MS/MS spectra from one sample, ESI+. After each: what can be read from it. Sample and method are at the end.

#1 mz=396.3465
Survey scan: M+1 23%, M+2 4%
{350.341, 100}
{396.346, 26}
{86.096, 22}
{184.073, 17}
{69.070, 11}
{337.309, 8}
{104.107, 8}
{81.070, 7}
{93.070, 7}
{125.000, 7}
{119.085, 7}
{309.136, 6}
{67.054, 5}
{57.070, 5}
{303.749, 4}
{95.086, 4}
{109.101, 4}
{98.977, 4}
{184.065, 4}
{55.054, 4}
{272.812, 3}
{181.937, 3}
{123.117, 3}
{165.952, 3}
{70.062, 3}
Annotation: Tentatively the lipid FA 18:1 amide of leucine (C24H45NO3, [M+H]+). RT = 9.5 min CE 40.
Annotated peaks: 57.070: C4H9+; 67.054: C5H7+; 69.070: C5H9+; 81.070: C6H9+; 86.096: C5H12N+; 93.070: C7H9+; 95.086: C7H11+; 104.107: C5H14NO+; 119.085: C9H11+; 337.309: C22H41O2+ loss of C2H5NO; 350.341: C23H44NO+ loss of CH2O2; 396.346: C24H46NO3+ (precursor)

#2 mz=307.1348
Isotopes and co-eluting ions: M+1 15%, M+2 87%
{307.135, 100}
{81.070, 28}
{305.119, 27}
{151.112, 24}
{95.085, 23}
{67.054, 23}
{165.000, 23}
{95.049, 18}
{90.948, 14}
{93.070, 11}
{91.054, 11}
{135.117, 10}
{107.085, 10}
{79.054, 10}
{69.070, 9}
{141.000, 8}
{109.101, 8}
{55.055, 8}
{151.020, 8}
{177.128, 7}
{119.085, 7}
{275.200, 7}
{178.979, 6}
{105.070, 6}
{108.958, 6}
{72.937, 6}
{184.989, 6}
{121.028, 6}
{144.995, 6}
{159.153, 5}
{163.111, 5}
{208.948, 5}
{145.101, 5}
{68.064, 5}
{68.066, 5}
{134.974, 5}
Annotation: Small ions: 151.112 C10H15O+, 145.101 C11H13+, 135.117 C10H15+, 119.085 C9H11+, 109.101 C8H13+, 107.085 C8H11+, 105.070 C8H9+, 95.085 C7H11+, 95.049 C6H7O+, 93.070 C7H9+, 91.054 C7H7+, 81.070 C6H9+, 79.054 C6H7+, 69.070 C5H9+, 67.054 C5H7+, 55.055 C4H7+. Possible markers: 91.054 (benzyl or tropylium). RT = 9.5 min CE 40.

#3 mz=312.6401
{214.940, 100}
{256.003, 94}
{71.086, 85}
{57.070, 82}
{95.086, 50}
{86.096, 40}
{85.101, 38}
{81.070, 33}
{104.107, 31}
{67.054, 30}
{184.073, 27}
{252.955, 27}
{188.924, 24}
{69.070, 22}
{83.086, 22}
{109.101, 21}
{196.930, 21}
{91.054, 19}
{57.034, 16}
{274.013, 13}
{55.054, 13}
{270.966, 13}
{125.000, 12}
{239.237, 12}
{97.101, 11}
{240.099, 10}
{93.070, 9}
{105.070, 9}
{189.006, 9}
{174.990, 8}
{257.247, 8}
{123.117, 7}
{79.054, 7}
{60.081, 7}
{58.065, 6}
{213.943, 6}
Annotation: Likely multiply charged ion. This ion alone may not settle the call. The spectrum may be mixed. RT = 9.5 min CE 40.

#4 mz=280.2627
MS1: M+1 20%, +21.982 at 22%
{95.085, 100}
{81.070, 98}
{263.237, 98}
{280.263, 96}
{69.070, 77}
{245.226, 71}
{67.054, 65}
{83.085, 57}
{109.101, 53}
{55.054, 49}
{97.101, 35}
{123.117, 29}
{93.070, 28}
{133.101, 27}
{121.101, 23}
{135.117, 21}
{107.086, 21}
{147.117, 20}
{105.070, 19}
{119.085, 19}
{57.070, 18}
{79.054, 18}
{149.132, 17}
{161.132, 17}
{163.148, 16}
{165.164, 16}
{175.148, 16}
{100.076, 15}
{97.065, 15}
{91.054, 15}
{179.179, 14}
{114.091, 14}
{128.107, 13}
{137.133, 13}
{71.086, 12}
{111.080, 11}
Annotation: Tentatively the lipid FA 18:2 amide (C18H33NO, [M+H]+). RT = 9.5 min CE 40.
Annotated peaks: 55.054: C4H7+; 57.070: C4H9+; 67.054: C5H7+; 69.070: C5H9+; 71.086: C5H11+; 79.054: C6H7+; 81.070: C6H9+ loss of C12H25NO; 83.085: C6H11+ loss of C12H23NO; 91.054: C7H7+ loss of C11H27NO; 93.070: C7H9+ loss of C11H25NO; 95.085: C7H11+ loss of C11H23NO; 97.065: C6H9O+ loss of C12H25N; 97.101: C7H13+ loss of C11H21NO; 100.076: C5H10NO+ loss of C13H24; 105.070: C8H9+ loss of C10H25NO; 107.086: C8H11+ loss of C10H23NO; 109.101: C8H13+ loss of C10H21NO; 111.080: C7H11O+ loss of C11H23N; 114.091: C6H12NO+ loss of C12H22; 119.085: C9H11+ loss of C9H23NO; 121.101: C9H13+ loss of C9H21NO; 123.117: C9H15+ loss of C9H19NO; 128.107: C7H14NO+ loss of C11H20; 133.101: C10H13+ loss of C8H21NO; 135.117: C10H15+ loss of C8H19NO; 137.133: C10H17+ loss of C8H17NO; 147.117: C11H15+ loss of C7H19NO; 149.132: C11H17+ loss of C7H17NO; 163.148: C12H19+ loss of C6H15NO; 165.164: C12H21+ loss of C6H13NO; 179.179: C13H23+ loss of C5H11NO; 245.226: C18H29+ loss of H2O + NH3; 263.237: C18H31O+ loss of NH3; 280.263: C18H34NO+ (precursor)

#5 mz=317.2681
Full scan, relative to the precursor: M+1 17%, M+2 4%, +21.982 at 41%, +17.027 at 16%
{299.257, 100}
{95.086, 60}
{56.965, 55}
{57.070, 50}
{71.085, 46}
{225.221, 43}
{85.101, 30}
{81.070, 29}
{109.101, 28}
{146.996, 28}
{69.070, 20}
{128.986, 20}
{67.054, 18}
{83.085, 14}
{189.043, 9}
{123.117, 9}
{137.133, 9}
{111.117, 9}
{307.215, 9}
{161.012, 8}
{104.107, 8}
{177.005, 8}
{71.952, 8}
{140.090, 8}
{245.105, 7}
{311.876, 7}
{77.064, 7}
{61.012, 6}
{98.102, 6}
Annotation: Tentatively the lipid MG 15:0 (C18H36O4, [M+H]+). RT = 9.6 min CE 40.
Annotated peaks: 57.070: C4H9+; 67.054: C5H7+; 69.070: C5H9+; 71.085: C5H11+; 81.070: C6H9+; 83.085: C6H11+; 85.101: C6H13+; 95.086: C7H11+; 109.101: C8H13+; 111.117: C8H15+; 123.117: C9H15+ loss of C9H22O4; 137.133: C10H17+ loss of C8H20O4; 225.221: C15H29O+ loss of C3H8O3; 299.257: C18H35O3+ loss of H2O

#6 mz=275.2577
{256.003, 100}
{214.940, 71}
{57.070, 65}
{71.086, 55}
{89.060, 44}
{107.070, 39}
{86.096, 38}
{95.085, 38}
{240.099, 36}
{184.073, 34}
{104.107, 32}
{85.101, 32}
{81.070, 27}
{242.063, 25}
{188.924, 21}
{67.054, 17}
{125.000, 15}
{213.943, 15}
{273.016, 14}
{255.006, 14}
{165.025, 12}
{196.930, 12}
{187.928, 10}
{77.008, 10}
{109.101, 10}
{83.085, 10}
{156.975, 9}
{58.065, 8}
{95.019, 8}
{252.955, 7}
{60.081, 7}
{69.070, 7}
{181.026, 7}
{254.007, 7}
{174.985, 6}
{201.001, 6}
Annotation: Small ions: 107.070 C4H11O3+, 89.060 C4H9O2+, 85.101 C6H13+, 71.086 C5H11+, 69.070 C5H9+, 67.054 C5H7+, 60.081 C3H10N+, 58.065 C3H8N+, 57.070 C4H9+. Possible markers: 89.060 (polyethylene glycol unit). The spectrum may be mixed. RT = 9.5 min CE 40.

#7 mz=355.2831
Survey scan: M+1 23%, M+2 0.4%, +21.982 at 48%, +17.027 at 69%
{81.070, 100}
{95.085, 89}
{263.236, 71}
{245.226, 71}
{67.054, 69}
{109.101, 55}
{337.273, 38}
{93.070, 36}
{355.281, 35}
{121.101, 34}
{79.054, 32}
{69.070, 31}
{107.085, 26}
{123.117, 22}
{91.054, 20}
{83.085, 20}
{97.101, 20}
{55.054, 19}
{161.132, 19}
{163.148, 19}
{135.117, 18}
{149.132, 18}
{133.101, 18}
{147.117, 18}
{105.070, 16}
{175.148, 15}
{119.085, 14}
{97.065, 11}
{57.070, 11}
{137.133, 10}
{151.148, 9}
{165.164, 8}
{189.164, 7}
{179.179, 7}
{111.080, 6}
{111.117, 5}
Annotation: Likely formula C21H38O4 ([M+H]+, ion C21H39O4+). RT = 9.6 min CE 40.
Annotated peaks: 55.054: C4H7+; 57.070: C4H9+; 67.054: C5H7+; 69.070: C5H9+; 79.054: C6H7+; 81.070: C6H9+; 83.085: C6H11+; 91.054: C7H7+; 93.070: C7H9+; 95.085: C7H11+; 97.065: C6H9O+; 97.101: C7H13+; 105.070: C8H9+; 107.085: C8H11+; 109.101: C8H13+; 111.080: C7H11O+; 111.117: C8H15+; 119.085: C9H11+; 121.101: C9H13+; 123.117: C9H15+; 133.101: C10H13+; 135.117: C10H15+; 137.133: C10H17+; 147.117: C11H15+; 149.132: C11H17+; 151.148: C11H19+; 161.132: C12H17+ loss of C9H22O4; 163.148: C12H19+ loss of C9H20O4; 165.164: C12H21+ loss of C9H18O4; 175.148: C13H19+ loss of C8H20O4; 179.179: C13H23+ loss of C8H16O4; 189.164: C14H21+ loss of C7H18O4; 245.226: C18H29+ loss of C3H10O4; 263.236: C18H31O+ loss of C3H8O3; 337.273: C21H37O3+ loss of H2O; 355.281: C21H39O4+ (precursor)

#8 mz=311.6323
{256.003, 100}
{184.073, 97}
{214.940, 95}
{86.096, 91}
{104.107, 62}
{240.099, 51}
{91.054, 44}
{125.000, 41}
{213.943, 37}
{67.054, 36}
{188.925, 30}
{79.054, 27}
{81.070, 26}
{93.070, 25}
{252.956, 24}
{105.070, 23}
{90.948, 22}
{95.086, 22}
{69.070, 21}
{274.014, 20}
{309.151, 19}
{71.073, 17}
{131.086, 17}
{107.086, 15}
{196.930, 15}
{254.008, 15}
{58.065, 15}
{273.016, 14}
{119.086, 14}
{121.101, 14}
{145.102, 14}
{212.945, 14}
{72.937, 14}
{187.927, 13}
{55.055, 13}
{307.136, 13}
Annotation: Likely multiply charged ion. This ion alone may not settle the call. The spectrum may be mixed. RT = 9.5 min CE 40.

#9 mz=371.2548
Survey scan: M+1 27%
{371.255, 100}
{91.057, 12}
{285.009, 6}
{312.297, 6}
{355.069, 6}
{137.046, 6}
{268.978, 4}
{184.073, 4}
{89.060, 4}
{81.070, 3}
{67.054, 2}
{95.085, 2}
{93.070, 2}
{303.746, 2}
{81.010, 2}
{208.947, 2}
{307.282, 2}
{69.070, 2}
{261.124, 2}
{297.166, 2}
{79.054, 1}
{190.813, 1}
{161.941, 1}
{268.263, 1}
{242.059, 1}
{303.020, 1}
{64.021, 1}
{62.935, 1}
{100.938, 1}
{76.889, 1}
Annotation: Small ions: 95.085 C7H11+, 93.070 C7H9+, 89.060 C4H9O2+, 81.070 C6H9+, 79.054 C6H7+, 69.070 C5H9+, 67.054 C5H7+. Possible markers: 89.060 (polyethylene glycol unit). RT = 9.5 min CE 40.

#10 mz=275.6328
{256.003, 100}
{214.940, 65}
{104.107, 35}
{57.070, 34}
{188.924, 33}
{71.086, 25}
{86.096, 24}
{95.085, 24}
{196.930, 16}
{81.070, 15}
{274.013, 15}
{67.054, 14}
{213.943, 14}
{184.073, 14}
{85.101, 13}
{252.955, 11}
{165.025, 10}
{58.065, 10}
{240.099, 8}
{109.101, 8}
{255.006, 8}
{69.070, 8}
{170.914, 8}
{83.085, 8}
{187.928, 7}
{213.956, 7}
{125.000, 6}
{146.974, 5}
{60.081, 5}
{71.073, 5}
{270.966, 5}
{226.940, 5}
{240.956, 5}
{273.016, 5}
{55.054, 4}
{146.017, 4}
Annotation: Likely multiply charged ion. This ion alone may not settle the call. RT = 9.5 min CE 40.

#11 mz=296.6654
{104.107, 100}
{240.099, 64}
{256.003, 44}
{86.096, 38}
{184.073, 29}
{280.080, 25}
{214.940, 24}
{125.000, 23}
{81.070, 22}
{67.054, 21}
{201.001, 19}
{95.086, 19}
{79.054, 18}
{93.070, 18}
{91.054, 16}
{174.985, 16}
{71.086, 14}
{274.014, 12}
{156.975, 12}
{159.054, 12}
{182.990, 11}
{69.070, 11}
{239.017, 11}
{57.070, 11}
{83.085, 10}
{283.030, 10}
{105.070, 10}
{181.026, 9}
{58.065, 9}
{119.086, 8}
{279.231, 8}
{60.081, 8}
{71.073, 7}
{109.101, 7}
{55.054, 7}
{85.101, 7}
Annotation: Small ions: 95.086 C7H11+, 93.070 C7H9+, 91.054 C7H7+, 86.096 C5H12N+, 85.101 C6H13+, 83.085 C6H11+, 81.070 C6H9+, 79.054 C6H7+, 71.086 C5H11+, 69.070 C5H9+, 67.054 C5H7+, 60.081 C3H10N+, 58.065 C3H8N+, 57.070 C4H9+, 55.054 C4H7+. Possible markers: 91.054 (benzyl or tropylium). The spectrum may be mixed. RT = 9.5 min CE 40.

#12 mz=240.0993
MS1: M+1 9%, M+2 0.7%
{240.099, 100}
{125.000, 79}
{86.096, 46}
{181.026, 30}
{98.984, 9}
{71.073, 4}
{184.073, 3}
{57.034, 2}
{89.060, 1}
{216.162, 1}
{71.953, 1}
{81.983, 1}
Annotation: Tentatively C[N+](C)(C)CCOP(=O)(O)OCCC=O or a related isomer (C8H19NO5P, [M]+). Class: Organic phosphoric acids and derivatives. RT = 9.5 min CE 40.
Annotated peaks: 86.096: C5H12N+ loss of C3H7O5P; 98.984: H4O4P+ loss of C8H15NO; 125.000: C2H6O4P+ loss of C6H13NO; 181.026: C5H10O5P+ loss of C3H9N; 184.073: C5H15NO4P+ loss of C3H4O; 240.099: C8H19NO5P+ (precursor)
Ranked candidates: Glycero-3-phosphocholine, C[N+](C)(C)CCOP(=O)([O-])OCC(O)CO as [M+H-H2O]+: 0.30; C[N+](C)(C)CCOP(=O)(O)OCCC=O as [M]+: 0.21; C[N+](C)(C)CCOP(=O)([O-])OCC1CO1 as [M+H]+: 0.06; 2-oxopropyl 2-(trimethylazaniumyl)ethyl phosphate, CC(=O)COP(=O)([O-])OCC[N+](C)(C)C as [M]+: 0.06; none of these: 0.37

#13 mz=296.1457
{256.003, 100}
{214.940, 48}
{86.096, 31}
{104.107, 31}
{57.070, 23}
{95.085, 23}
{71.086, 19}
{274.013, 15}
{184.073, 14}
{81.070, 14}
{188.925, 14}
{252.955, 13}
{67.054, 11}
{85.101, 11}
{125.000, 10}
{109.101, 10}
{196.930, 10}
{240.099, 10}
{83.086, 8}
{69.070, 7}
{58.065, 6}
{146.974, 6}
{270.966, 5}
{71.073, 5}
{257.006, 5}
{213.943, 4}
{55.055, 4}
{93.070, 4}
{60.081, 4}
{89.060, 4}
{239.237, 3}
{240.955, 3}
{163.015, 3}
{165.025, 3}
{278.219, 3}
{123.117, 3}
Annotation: Likely multiply charged ion. This ion alone may not settle the call. The spectrum may be mixed. RT = 9.5 min CE 40.

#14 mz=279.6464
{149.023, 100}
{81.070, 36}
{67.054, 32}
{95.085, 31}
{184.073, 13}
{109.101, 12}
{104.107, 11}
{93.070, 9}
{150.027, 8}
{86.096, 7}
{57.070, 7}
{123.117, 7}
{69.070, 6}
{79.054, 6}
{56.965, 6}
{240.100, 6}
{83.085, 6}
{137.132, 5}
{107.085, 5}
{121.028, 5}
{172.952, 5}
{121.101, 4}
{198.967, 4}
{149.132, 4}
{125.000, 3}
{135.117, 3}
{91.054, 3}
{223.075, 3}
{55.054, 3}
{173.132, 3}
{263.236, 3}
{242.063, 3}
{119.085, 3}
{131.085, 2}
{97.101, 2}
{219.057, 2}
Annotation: Likely multiply charged ion. This ion alone may not settle the call. The spectrum may be mixed. RT = 9.5 min CE 40.

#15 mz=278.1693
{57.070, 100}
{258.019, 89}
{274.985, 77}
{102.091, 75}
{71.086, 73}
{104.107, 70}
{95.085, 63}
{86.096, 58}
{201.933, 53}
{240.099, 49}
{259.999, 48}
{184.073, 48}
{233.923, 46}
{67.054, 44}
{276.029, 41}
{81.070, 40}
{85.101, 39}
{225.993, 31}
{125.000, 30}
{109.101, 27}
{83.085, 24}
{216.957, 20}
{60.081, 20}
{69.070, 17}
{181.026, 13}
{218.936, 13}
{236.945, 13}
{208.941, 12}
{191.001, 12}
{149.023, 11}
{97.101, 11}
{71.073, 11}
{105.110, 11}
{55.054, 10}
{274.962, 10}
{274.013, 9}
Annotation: Small ions: 109.101 C8H13+, 104.107 C5H14NO+, 97.101 C7H13+, 95.085 C7H11+, 86.096 C5H12N+, 85.101 C6H13+, 83.085 C6H11+, 81.070 C6H9+, 71.086 C5H11+, 69.070 C5H9+, 67.054 C5H7+, 60.081 C3H10N+, 57.070 C4H9+, 55.054 C4H7+. Possible markers: 104.107 (choline). The spectrum may be mixed. RT = 9.6 min CE 40.

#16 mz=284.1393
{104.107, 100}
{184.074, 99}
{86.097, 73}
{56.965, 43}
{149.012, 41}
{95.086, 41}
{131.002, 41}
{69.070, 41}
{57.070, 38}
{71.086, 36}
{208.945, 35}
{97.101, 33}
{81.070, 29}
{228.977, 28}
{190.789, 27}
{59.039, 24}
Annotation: Small ions: 104.107 C5H14NO+, 97.101 C7H13+, 95.086 C7H11+, 86.097 C5H12N+, 81.070 C6H9+, 71.086 C5H11+, 69.070 C5H9+, 57.070 C4H9+. Possible markers: 104.107 (choline). The spectrum may be mixed. RT = 9.6 min CE 40.

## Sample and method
Sample origin: Homo sapiens
Instrument: Thermo Q Exactive HF-X Orbitrap
This injection: material: monocytes (cultured cells); treatment: beta-glucan; method: reversed phase C18, positive mode; sample source: Cultured cells; chromatography: Reversed phase; ACQUITY UPLC BEH C18 (100 x 2.1mm,1.7um)
Project: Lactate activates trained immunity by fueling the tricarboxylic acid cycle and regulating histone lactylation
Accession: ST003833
